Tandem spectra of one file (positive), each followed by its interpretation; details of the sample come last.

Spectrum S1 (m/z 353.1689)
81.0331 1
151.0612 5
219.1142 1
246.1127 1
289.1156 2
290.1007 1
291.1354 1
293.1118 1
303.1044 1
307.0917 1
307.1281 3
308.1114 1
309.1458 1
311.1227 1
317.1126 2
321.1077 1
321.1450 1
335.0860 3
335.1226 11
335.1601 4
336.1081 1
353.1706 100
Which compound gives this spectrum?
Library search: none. No confident formula. Mass differences fit H2O to 335.1601, C2H6O to 307.1281. Fragments with one fitting formula: 151.0612 C6H7N4O+, 81.0331 C5H5O+. RT 155 s.

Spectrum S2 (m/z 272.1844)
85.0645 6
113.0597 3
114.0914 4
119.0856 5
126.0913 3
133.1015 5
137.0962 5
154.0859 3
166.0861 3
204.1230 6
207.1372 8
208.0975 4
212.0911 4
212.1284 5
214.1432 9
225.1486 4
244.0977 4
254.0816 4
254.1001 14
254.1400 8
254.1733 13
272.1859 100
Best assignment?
Composition C14H26NO4+; not identified further. This ion alone may not settle the call. RT 95 s.
Peak formulas, by exact mass: m/z 85.0645 C5H9O+; m/z 113.0597 C6H9O2+; m/z 114.0914 C6H12NO+; m/z 119.0856 C9H11+; m/z 126.0913 C7H12NO+; m/z 133.1015 C10H13+; m/z 137.0962 C9H13O+; m/z 154.0859 C8H12NO2+; m/z 204.1230 C9H18NO4+ (C5H8 lost); m/z 207.1372 C13H19O2+ (CH7NO2 lost); m/z 212.1284 C11H18NO3+ (C3H8O lost); m/z 214.1432 C11H20NO3+ (C3H6O lost); m/z 225.1486 C13H21O3+ (CH5NO lost); m/z 272.1859 precursor

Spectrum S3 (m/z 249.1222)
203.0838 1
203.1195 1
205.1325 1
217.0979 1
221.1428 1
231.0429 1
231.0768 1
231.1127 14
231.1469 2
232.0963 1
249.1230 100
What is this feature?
Ion C13H17N2O3+, likely [M+H]+ of C13H16N2O3; structure open. RT 95 s.
Peak formulas, by exact mass: m/z 231.1127 C13H15N2O2+ (H2O lost); m/z 232.0963 C13H14NO3+ (NH3 lost); m/z 249.1230 precursor

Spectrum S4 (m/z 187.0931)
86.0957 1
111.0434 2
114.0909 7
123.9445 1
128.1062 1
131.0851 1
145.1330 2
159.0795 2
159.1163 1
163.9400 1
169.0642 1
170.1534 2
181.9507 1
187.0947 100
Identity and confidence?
Composition C7H16NaO4+; not identified further. This ion alone may not settle the call. RT 114 s.

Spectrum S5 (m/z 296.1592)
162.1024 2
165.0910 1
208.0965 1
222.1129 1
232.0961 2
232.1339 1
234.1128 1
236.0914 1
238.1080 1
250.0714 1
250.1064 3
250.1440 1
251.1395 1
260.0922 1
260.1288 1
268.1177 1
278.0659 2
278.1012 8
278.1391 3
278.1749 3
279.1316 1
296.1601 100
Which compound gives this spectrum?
Best ion formula, uncertain: C14H22N3O4+. This ion alone may not settle the call. RT 156 s.

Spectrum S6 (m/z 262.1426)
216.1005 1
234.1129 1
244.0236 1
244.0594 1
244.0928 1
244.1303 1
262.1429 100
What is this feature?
Composition C15H20NO3+; not identified further. This ion alone may not settle the call. RT 75 s.

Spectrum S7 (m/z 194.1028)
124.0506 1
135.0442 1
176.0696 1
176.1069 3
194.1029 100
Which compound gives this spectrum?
Best ion formula, uncertain: C8H12N5O+. The call may need more than this one scan. RT 79 s.

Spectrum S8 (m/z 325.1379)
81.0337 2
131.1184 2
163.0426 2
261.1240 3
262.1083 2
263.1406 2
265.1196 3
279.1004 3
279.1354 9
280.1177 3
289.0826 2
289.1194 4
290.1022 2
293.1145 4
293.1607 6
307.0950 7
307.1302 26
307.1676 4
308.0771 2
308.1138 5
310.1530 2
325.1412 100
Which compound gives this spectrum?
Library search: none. No confident formula. Mass differences fit CH3NO to 280.1177. Fragments with one fitting formula: 81.0337 C5H5O+. RT 107 s.

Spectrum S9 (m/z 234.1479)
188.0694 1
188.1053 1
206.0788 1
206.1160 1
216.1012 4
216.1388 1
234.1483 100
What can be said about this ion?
Composition C14H20NO2+; not identified further. This scan alone may not settle the call. RT 104 s.

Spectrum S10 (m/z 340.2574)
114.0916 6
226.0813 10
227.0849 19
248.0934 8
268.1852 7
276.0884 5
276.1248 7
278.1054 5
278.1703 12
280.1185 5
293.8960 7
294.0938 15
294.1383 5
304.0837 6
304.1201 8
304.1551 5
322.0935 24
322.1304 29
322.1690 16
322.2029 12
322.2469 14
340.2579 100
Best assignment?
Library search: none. No confident formula. Mass differences fit H2O to 322.2469. Fragments with one fitting formula: 114.0916 C6H12NO+. RT 134 s.

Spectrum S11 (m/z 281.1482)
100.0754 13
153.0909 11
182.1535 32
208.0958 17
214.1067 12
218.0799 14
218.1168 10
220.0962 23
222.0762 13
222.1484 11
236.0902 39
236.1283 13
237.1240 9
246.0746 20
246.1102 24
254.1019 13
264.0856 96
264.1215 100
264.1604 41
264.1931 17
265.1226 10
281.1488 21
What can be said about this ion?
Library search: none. No confident formula. Mass differences fit NH3 to 264.1215, CH3NO to 236.1283, C2H7N to 236.0902, C3H9N to 222.0762. Fragments with one fitting formula: 153.0909 C9H13O2+, 100.0754 C5H10NO+. RT 109 s.

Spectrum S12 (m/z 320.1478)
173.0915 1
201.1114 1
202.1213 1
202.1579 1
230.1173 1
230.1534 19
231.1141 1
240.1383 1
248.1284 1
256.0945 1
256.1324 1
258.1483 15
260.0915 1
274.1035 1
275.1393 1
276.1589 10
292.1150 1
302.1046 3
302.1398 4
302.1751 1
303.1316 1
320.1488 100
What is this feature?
Ion C17H22NO5+, likely [M+H]+ of C17H21NO5; structure open. RT 160 s.
Peak formulas, by exact mass: m/z 202.1213 C13H16NO+; m/z 230.1173 C14H16NO2+ (C3H6O3 lost); m/z 230.1534 C15H20NO+ (C2H2O4 lost); m/z 248.1284 C14H18NO3+ (C3H4O2 lost); m/z 258.1483 C16H20NO2+ (CH2O3 lost); m/z 276.1589 C16H22NO3+ (CO2 lost); m/z 320.1488 precursor

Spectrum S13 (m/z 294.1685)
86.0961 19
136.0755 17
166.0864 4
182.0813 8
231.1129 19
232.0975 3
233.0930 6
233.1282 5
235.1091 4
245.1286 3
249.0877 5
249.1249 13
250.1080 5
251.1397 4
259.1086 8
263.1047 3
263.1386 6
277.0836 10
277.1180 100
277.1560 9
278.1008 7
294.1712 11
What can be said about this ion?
Reads as metal adduct ion. RT 121 s.

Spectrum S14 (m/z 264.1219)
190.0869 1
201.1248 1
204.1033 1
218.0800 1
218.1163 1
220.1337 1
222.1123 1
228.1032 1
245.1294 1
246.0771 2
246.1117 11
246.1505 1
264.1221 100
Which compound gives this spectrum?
Ion C14H18NO4+, likely [M+H]+ of C14H17NO4; structure open. RT 79 s.
Peak formulas, by exact mass: m/z 218.0800 C12H12NO3+ (C2H6O lost); m/z 218.1163 C13H16NO2+ (CH2O2 lost); m/z 220.1337 C13H18NO2+ (CO2 lost); m/z 222.1123 C12H16NO3+ (C2H2O lost); m/z 246.1117 C14H16NO3+ (H2O lost); m/z 264.1221 precursor

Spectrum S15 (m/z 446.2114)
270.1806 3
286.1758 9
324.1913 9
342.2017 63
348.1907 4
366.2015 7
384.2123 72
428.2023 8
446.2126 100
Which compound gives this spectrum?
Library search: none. Candidate ion formulas, none certain: C19H32N3O9+, score 0.88. The first would be C19H31N3O9 as [M+H]+. Under C19H32N3O9+: peaks explained: 428.2023 C19H30N3O8+, 384.2123 C18H30N3O6+, 366.2015 C18H28N3O5+, 348.1907 C18H26N3O4+, 342.2017 C16H28N3O5+, 324.1913 C16H26N3O4+, 286.1758 C13H24N3O4+, 270.1806 C13H24N3O3+. Mass differences fit H2O to 428.2023. RT 93 s.

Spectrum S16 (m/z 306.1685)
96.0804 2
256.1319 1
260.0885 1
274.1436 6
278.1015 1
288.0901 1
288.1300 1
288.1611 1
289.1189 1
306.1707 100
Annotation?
Best ion formula, uncertain: C17H24NO4+. RT 98 s.
Peak formulas, by exact mass: m/z 96.0804 C6H10N+; m/z 256.1319 C16H18NO2+ (CH6O2 lost); m/z 274.1436 C16H20NO3+ (CH4O lost); m/z 306.1707 precursor

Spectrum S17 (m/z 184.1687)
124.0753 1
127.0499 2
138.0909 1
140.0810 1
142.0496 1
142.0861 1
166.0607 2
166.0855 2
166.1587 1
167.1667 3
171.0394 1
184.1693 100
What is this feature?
Ion C11H22NO+, likely [M+H]+ of C11H21NO; structure open. RT 153 s.

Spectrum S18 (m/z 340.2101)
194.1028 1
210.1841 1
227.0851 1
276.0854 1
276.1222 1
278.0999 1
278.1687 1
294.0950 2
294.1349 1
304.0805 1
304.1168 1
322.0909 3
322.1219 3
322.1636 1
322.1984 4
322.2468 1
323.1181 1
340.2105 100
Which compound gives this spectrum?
Reads as calcium adduct ion (CaC12H34N3O5+). RT 112 s.

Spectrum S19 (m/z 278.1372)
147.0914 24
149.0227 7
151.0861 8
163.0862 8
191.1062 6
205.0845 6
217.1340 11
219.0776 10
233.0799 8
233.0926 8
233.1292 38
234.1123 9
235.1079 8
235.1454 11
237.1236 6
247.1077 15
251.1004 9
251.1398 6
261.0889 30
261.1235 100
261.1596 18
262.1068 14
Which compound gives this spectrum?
Reads as calcium adduct ion (CaC9H24N3O4+). RT 120 s.

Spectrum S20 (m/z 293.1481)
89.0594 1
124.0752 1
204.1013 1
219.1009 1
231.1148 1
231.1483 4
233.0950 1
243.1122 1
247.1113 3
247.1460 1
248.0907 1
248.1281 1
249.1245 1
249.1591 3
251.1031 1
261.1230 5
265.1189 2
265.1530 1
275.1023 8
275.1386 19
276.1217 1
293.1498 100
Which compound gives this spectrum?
[M+H]+ of C15H20N2O4; best candidate, uncertain: Epiderstatin, CC1CC(C)C(O)=NC1=CC(=O)CC1CC(=O)N=C(O)C1. RT 151 s.
Ranked candidates for C15H20N2O4 [M+H]+: Epiderstatin, CC1CC(C)C(O)=NC1=CC(=O)CC1CC(=O)N=C(O)C1: 55%; CC1(C)CC(=N)C(=C(O)CC2CC(=O)NC(=O)C2)C(=O)C1: 3%; other: 42%
Peak formulas, by exact mass: m/z 124.0752 C7H10NO+; m/z 231.1483 C14H19N2O+ (CH2O3 lost); m/z 243.1122 C14H15N2O2+ (CH6O2 lost); m/z 248.0907 C13H14NO4+ (C2H7N lost); m/z 248.1281 C14H18NO3+ (CH3NO lost); m/z 249.1591 C14H21N2O2+ (CO2 lost); m/z 251.1031 C12H15N2O4+ (C3H6 lost); m/z 261.1230 C14H17N2O3+ (CH4O lost); m/z 275.1386 C15H19N2O3+ (H2O lost); m/z 276.1217 C15H18NO4+ (NH3 lost); m/z 293.1498 precursor

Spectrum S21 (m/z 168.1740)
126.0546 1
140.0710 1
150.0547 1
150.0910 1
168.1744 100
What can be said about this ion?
Best ion formula, uncertain: C11H22N+. RT 125 s.

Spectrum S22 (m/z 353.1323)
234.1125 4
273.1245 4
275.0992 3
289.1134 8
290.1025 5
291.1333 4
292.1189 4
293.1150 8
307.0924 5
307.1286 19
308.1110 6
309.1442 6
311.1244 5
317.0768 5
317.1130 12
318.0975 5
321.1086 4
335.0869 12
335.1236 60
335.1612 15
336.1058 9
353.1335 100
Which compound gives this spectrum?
Best ion formula, uncertain: C16H21N2O7+. The call may need more than this one scan. RT 122 s.
Peak formulas, by exact mass: m/z 234.1125 C13H16NO3+; m/z 290.1025 C15H16NO5+ (CH5NO2 lost); m/z 291.1333 C15H19N2O4+ (CH2O3 lost); m/z 307.0924 C14H15N2O6+ (C2H6O lost); m/z 307.1286 C15H19N2O5+ (CH2O2 lost); m/z 309.1442 C15H21N2O5+ (CO2 lost); m/z 317.1130 C16H17N2O5+ (2 H2O lost); m/z 318.0975 C16H16NO6+ (H2O + NH3 lost); m/z 335.1236 C16H19N2O6+ (H2O lost); m/z 353.1335 precursor

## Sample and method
Source given for the study: environmental samples
MS platform: LTQ Orbitrap Elite
Preparation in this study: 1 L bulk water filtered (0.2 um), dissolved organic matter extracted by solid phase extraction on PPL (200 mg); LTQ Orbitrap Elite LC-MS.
Material: bulk seawater dissolved organic matter
Extract: solid phase extraction, PPL 200 mg
Title: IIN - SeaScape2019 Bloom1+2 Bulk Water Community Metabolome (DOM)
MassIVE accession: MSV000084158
